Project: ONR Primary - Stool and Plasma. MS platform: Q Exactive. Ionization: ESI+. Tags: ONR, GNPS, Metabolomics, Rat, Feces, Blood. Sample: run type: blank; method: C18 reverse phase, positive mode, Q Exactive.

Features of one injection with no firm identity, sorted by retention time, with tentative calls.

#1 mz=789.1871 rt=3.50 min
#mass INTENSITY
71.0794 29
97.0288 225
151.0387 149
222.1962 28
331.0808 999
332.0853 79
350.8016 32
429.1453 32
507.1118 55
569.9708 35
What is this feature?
Ion C36H37O20+, likely [M+H]+ of C36H36O20; structure open. Estimated probability 0.75.
Peaks: 97.0288 C5H5O2+ | 151.0387 C8H7O3+ | 331.0808 C17H15O7+

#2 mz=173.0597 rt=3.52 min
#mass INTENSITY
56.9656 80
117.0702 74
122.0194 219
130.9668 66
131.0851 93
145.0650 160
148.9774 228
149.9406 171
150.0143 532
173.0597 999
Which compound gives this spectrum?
Best ion formula, uncertain: C11H9O2+. Possibly formed in the source.

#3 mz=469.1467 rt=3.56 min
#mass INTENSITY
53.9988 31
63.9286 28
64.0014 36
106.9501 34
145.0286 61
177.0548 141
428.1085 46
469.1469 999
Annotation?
Best ion formula, uncertain: C23H26NaO9+. Another ion of the same compound would help confirm this. Estimated probability 0.72.
Peaks: 145.0286 C9H5O2+ | 177.0548 C10H9O3+ | 428.1085 C20H21NaO9+• | 469.1469 C23H26NaO9+ (precursor)
